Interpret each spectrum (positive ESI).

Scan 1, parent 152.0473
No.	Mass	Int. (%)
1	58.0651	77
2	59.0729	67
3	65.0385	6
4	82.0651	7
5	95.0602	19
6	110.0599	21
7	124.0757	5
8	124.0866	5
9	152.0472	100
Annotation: Small ions: 58.0651 C3H8N+. Ranked ion formulas (unconfirmed): C4H11NO3P+, score 0.11. RT = 6.3 min

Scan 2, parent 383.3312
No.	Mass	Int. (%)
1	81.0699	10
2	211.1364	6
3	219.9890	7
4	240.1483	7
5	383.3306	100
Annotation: Ion formula probably C27H43O+. This scan alone may not settle the call. RT = 6.3 min

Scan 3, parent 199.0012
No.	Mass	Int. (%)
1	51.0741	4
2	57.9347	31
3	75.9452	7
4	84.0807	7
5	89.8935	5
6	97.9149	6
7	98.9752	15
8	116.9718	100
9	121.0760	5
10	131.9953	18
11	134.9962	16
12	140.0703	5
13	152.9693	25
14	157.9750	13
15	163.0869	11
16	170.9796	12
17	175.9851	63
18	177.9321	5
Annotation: Reads as inorganic or metal-containing ion. Estimated probability 0.80. RT = 6.4 min

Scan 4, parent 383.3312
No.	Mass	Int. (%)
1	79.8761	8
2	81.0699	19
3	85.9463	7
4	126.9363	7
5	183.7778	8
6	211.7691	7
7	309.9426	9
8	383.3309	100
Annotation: Ion formula probably C27H43O+. This scan alone may not settle the call. RT = 6.5 min

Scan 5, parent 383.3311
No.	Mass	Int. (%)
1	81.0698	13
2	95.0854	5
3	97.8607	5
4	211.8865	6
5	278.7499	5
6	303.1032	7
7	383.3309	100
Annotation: Ion formula probably C27H43O+. This scan alone may not settle the call. RT = 6.6 min

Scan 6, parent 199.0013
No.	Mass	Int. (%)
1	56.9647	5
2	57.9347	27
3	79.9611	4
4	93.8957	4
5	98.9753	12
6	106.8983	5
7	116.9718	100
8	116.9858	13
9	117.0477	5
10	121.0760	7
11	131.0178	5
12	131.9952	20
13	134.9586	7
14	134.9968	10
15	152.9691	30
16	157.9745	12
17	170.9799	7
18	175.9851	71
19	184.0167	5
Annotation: Reads as inorganic or metal-containing ion. Estimated probability 0.80. RT = 6.6 min

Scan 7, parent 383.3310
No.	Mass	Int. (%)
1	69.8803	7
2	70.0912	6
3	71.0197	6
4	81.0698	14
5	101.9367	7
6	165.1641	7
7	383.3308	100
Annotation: Ion formula probably C27H43O+. RT = 6.8 min

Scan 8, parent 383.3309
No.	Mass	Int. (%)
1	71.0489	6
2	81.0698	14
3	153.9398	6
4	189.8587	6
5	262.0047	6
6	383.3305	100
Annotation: Likely formula C27H42O ([M+H]+, ion C27H43O+). Class: Steroids and steroid derivatives. Estimated probability 0.72. RT = 6.9 min.
Ranked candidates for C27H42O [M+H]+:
3,5-cholestadien-7-one, CC(C)CCCC(C)C1CCC2C3C(=O)C=C4C=CCCC4(C)C3CCC12C, p=40%
CC(C)C(=O)C#CC(C)C1CCC2C3CCC4CCCCC4(C)C3CCC12C, p=4%
something else, p=56%
Fragment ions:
71.0489: C4H7O+
81.0698: C6H9+
383.3305: precursor

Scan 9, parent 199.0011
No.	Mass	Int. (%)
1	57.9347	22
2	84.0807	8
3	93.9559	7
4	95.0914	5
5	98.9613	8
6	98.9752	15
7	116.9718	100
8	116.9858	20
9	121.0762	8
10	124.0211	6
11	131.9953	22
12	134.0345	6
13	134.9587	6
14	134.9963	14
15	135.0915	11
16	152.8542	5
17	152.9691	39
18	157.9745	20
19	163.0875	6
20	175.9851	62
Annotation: Reads as inorganic or metal-containing ion. Estimated probability 0.80. RT = 7.0 min

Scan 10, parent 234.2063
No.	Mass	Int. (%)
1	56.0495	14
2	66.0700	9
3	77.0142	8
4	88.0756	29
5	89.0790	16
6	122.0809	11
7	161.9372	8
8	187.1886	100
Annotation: Composition C12H28NO3+; not identified further. This scan alone may not settle the call. Much of the strong signal is not assigned to this ion. RT = 7.1 min

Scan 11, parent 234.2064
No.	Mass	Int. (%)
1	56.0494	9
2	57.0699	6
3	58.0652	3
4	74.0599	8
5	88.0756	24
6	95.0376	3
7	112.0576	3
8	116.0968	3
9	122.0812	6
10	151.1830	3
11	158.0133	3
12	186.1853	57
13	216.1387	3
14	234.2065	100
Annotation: [M+H]+ of C12H27NO3; best candidate, uncertain: N,N-bis(2-hydroxyethyl)octan-1-amine oxide, CCCCCCCC[N+]([O-])(CCO)CCO. Class: Organonitrogen compounds. Estimated probability 0.51. RT = 7.2 min.
Ranked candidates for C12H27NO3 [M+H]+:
N,N-bis(2-hydroxyethyl)octan-1-amine oxide, CCCCCCCC[N+]([O-])(CCO)CCO, p=51%
CCCCC(CC)C[N+]([O-])(CCO)CCO (in silico), p=3%
something else, p=46%
Fragment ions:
56.0494: C3H6N+
57.0699: C4H9+
58.0652: C3H8N+
74.0599: C3H8NO+
88.0756: C4H10NO+
122.0812: C4H12NO3+
186.1853: C11H24NO+ (loss of CH4O2)
234.2065: precursor

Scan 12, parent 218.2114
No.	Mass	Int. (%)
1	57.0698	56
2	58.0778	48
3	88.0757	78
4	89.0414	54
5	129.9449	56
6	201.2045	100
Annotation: Ion formula probably C12H28NO2+. Much of the strong signal is not assigned to this ion. RT = 7.5 min

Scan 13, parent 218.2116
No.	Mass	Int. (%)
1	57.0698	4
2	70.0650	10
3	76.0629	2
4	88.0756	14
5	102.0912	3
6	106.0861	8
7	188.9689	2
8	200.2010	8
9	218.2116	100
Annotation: [M+H]+ of C12H27NO2; best candidate, uncertain: 2-[2-hydroxyethyl(octyl)amino]ethanol, CCCCCCCCN(CCO)CCO. Estimated probability 0.59. RT = 7.6 min.
Ranked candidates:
2-[2-hydroxyethyl(octyl)amino]ethanol, CCCCCCCCN(CCO)CCO as [M+H]+, p=59%
Dodecanoic acid, CCCCCCCCCCCC(=O)O as [M+NH4]+, p=7%
something else, p=34%
Fragment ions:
57.0698: C4H9+
70.0650: C4H8N+
88.0756: C4H10NO+
102.0912: C5H12NO+
106.0861: C4H12NO2+
200.2010: C12H26NO+ (loss of H2O)
218.2116: precursor

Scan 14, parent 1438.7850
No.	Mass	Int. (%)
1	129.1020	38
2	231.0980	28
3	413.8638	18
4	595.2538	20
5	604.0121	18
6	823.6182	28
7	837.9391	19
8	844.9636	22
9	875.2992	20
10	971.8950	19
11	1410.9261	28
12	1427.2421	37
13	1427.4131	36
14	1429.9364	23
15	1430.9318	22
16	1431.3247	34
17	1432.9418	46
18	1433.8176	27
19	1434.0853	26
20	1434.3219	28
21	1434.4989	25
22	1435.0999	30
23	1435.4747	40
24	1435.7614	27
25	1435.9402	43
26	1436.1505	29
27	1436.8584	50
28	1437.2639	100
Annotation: Small ions: 129.1020 C6H13N2O+. RT = 8.1 min

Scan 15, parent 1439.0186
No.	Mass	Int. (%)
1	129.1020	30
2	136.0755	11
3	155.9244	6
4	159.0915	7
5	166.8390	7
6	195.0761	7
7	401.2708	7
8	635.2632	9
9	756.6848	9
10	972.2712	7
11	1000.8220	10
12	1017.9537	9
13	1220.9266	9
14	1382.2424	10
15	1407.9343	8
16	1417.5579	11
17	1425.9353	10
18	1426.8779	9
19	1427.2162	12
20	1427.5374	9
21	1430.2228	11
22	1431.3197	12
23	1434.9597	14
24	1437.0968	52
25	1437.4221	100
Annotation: Small ions: 159.0915 C10H11N2+, 136.0755 C8H10NO+, 129.1020 C6H13N2O+. RT = 8.1 min

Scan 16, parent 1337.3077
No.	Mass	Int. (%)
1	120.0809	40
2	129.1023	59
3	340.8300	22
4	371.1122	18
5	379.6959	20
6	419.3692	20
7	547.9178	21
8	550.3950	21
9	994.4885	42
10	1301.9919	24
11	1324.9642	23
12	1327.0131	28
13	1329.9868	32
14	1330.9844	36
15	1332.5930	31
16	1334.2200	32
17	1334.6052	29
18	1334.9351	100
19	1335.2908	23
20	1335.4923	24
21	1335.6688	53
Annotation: Small ions: 129.1023 C6H13N2O+, 120.0809 C8H10N+. Often a marker: 120.0809 (phenylalanine immonium); isomers are possible. RT = 8.2 min

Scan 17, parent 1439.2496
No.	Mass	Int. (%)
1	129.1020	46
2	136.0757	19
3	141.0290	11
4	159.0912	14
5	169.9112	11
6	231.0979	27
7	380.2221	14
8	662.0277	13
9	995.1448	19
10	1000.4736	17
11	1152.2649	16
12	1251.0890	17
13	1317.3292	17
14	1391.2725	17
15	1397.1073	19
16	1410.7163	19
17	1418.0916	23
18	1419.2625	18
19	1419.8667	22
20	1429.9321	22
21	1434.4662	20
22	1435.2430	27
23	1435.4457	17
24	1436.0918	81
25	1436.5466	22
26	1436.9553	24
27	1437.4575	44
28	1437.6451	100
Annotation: Small ions: 159.0912 C10H11N2+, 141.0290 C5H5N2O3+, 136.0757 C8H10NO+, 129.1020 C6H13N2O+. Often a marker: 136.0757 (tyrosine immonium); isomers are possible. RT = 8.2 min

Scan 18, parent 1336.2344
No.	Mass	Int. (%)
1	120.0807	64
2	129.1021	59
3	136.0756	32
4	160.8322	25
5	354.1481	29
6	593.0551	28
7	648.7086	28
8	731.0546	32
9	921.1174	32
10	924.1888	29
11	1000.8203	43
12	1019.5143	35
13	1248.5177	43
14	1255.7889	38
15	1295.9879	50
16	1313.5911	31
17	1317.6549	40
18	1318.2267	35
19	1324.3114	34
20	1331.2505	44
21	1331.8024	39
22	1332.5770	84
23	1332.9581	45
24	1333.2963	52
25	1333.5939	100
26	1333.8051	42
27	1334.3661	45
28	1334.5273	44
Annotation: Small ions: 136.0756 C8H10NO+, 129.1021 C6H13N2O+, 120.0807 C8H10N+. Often a marker: 136.0756 (tyrosine immonium), 120.0807 (phenylalanine immonium); isomers are possible. RT = 8.4 min

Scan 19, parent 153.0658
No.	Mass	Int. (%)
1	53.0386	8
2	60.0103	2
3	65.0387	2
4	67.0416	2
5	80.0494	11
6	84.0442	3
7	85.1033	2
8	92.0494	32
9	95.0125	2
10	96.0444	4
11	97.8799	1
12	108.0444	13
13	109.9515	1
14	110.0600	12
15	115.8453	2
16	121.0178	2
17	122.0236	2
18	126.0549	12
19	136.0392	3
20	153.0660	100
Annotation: [M+H]+ of C7H8N2O2, probably N1-Methyl-4-pyridone-3-carboxamide, Cn1ccc(=O)c(C(N)=O)c1. Estimated probability 0.76. RT = 8.6 min.
Ranked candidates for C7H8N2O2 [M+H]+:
N1-Methyl-4-pyridone-3-carboxamide, Cn1ccc(=O)c(C(N)=O)c1, p=76%
N1-Methyl-2-pyridone-5-carboxamide, Cn1cc(C(N)=O)ccc1=O, p=19%
something else, p=5%
Fragment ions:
53.0386: C4H5+
65.0387: C5H5+ (loss of C2H4N2O2)
80.0494: C5H6N+ (loss of C2H3NO2)
84.0442: C4H6NO+ (loss of C3H3NO)
92.0494: C6H6N+ (loss of CH3NO2)
95.0125: C5H3O2+ (loss of C2H6N2)
96.0444: C5H6NO+ (loss of C2H3NO)
108.0444: C6H6NO+ (loss of CH3NO)
110.0600: C6H8NO+ (loss of HNCO)
122.0236: C6H4NO2+ (loss of CH5N)
126.0549: C6H8NO2+ (loss of HCN)
136.0392: C7H6NO2+ (loss of NH3)
153.0660: precursor

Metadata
Mass spectrometer: Orbitrap Fusion Lumos
Run details: method: C18 reverse phase, positive ESI, Orbitrap Fusion Lumos; run type: blank
Study: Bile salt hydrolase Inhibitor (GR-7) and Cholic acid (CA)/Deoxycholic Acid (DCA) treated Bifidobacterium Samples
